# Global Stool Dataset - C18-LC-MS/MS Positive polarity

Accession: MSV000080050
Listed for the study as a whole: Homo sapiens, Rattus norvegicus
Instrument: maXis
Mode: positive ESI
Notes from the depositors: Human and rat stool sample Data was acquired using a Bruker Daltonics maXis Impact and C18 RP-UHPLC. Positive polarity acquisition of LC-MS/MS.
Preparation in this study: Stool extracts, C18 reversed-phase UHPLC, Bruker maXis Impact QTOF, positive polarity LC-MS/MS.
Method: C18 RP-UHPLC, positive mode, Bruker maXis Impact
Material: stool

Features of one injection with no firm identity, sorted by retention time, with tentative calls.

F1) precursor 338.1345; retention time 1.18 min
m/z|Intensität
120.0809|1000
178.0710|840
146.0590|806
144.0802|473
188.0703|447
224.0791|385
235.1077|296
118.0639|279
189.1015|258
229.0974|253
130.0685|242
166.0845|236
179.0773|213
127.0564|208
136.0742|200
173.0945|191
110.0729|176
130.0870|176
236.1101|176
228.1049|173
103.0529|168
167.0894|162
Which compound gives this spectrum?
Best ion formula, uncertain: C15H20N3O6+.
Peak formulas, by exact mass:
  103.0529 = C8H7+
  118.0639 = C8H8N+
  120.0809 = C8H10N+
  130.0870 = C6H12NO2+
  136.0742 = C8H10NO+
  144.0802 = C10H10N+
  146.0590 = C9H8NO+
  178.0710 = C6H12NO5+
  188.0703 = C11H10NO2+
  189.1015 = C11H13N2O+
  224.0791 = C10H12N2O4+•
  229.0974 = C13H13N2O2+
  235.1077 = C12H15N2O3+

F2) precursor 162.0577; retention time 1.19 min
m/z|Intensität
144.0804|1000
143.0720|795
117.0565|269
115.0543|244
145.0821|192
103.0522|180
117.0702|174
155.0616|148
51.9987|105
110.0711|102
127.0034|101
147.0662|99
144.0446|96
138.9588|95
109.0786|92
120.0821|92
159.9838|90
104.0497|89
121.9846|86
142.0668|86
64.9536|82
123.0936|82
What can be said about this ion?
Best ion formula, uncertain: C6H12NO2S+. This spectrum alone may not be enough to confirm it. Some main peaks are unassigned, so the spectrum may be mixed.

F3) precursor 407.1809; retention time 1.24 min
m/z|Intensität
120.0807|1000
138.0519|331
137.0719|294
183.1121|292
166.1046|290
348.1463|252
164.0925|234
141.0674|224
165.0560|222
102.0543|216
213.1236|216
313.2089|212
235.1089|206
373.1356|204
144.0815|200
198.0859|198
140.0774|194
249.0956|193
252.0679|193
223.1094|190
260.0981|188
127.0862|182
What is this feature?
Best ion formula, uncertain: C20H27N2O7+. Another ion of the same compound would help confirm this.
Peak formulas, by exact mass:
  102.0543 = C4H8NO2+
  120.0807 = C8H10N+
  127.0862 = C6H11N2O+
  144.0815 = C10H10N+
  165.0560 = C12H7N+•
  183.1121 = C9H15N2O2+
  213.1236 = C10H17N2O3+
  249.0956 = C10H17O7+
  260.0981 = C10H16N2O6+•

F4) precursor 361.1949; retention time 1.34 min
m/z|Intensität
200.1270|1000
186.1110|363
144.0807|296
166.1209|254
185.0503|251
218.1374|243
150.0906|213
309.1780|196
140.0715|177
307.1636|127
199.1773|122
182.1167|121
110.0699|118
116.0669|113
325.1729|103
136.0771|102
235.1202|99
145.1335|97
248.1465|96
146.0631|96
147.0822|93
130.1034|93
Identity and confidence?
Precursor loses 2 H2O to 325.1729, 3 H2O to 307.1636. Small ions: 144.0807 C10H10N+.

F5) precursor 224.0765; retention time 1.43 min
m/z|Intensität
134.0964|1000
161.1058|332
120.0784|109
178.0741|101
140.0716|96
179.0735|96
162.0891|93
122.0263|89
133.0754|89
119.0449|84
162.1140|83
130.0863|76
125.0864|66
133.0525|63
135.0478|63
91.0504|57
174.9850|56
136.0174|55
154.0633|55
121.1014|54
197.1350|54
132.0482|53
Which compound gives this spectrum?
Unknown.

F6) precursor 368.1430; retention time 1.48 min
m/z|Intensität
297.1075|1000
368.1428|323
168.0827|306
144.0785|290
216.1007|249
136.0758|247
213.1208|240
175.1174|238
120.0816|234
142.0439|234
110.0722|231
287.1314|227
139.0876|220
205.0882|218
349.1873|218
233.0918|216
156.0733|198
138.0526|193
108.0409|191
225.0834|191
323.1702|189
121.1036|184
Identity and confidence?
Small ions: 136.0758 C8H10NO+, 120.0816 C8H10N+.

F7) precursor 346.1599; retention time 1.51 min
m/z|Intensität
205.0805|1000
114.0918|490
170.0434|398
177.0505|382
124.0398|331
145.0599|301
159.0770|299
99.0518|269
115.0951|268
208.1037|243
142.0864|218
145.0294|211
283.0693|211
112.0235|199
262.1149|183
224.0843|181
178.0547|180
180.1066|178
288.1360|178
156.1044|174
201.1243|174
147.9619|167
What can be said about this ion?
Small ions: 145.0599 C5H9N2O3+, 142.0864 C7H12NO2+, 124.0398 C6H6NO2+, 114.0918 C6H12NO+.

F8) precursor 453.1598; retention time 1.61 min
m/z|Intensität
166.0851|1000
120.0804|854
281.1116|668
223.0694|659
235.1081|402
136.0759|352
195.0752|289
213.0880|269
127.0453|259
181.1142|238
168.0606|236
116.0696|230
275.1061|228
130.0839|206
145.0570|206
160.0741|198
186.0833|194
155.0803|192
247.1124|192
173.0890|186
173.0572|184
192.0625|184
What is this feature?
Small ions: 136.0759 C8H10NO+, 120.0804 C8H10N+, 116.0696 C5H10NO2+.

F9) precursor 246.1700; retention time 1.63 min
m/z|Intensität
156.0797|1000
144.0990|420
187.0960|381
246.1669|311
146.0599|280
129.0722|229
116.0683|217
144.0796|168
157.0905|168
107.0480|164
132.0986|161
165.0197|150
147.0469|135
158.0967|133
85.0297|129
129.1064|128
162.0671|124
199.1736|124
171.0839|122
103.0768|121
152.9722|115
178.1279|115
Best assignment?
Best ion formula, uncertain: C12H24NO4+. A better scan would help confirm this. Some main peaks are unassigned, so the spectrum may be mixed.

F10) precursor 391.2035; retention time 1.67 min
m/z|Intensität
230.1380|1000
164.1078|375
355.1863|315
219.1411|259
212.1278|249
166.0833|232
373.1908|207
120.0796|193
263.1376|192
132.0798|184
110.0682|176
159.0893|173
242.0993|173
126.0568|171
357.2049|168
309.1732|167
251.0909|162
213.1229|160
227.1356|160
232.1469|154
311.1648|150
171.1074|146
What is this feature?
Precursor loses H2O to 373.1908. Small ions: 132.0798 C9H10N+.

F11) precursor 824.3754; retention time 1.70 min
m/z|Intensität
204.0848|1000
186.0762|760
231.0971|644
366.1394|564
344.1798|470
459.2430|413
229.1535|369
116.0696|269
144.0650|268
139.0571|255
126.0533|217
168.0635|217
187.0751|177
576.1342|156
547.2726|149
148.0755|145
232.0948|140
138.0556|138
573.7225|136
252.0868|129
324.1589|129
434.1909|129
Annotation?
Small ions: 144.0650 C6H10NO3+, 138.0556 C7H8NO2+, 116.0696 C5H10NO2+.

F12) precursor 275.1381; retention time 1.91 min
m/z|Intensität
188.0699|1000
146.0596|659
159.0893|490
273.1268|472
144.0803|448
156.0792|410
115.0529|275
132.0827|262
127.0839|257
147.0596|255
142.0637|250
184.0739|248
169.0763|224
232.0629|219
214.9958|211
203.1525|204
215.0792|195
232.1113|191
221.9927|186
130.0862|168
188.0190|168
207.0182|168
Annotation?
Tentatively 3-(1H-indol-3-yl)-2-(2-methylpropanamido)propanoic acid, CC(C)C(=O)NC(Cc1c[nH]c2ccccc12)C(=O)O or a related isomer (C15H18N2O3, [M+H]+).

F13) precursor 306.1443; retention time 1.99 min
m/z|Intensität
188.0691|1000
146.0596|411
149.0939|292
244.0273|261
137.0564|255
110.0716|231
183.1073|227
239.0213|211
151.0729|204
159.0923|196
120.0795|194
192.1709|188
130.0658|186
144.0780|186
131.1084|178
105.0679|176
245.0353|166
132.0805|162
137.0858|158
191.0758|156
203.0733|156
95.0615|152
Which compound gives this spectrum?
Best ion formula, uncertain: C15H20N3O4+. Some main peaks are unassigned, so the spectrum may be mixed.

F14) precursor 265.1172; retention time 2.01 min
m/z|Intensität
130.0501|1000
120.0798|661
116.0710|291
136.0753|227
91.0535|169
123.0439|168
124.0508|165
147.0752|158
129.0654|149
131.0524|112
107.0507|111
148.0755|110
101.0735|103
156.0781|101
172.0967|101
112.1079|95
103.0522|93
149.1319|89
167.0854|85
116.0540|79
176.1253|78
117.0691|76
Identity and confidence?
[M+H]+ of C13H16N2O4, probably Phenylacetylglutamine, NC(=O)CCC(NC(=O)Cc1ccccc1)C(=O)O.
Peak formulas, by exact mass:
  91.0535 = C7H7+ benzyl/tropylium
  116.0710 = C5H10NO2+
  117.0691 = C9H9+
  120.0798 = C8H10N+
  123.0439 = C7H7O2+
  124.0508 = C7H8O2+•
  129.0654 = C5H9N2O2+
  130.0501 = C5H8NO3+ from *C(CCC(N)=O)C(=O)O
  136.0753 = C8H10NO+ from *NC(=O)Cc1ccccc1
  147.0752 = C5H11N2O3+ from *NC(CCC(N)=O)C(=O)O
  148.0755 = C9H10NO+
  149.1319 = C11H17+
  172.0967 = C8H14NO3+ loss of C5H3NO
Possible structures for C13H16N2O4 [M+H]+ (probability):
  Phenylacetylglutamine, NC(=O)CCC(NC(=O)Cc1ccccc1)C(=O)O 0.82
  none of these 0.18

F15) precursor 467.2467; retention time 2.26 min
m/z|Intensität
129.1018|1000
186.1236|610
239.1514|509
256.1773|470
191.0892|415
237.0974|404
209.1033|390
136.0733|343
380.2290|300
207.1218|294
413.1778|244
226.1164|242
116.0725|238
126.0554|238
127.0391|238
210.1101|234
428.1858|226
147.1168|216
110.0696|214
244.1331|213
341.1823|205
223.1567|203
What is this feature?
Small ions: 147.1168 C11H15+, 127.0391 C6H7O3+, 126.0554 C6H8NO2+.
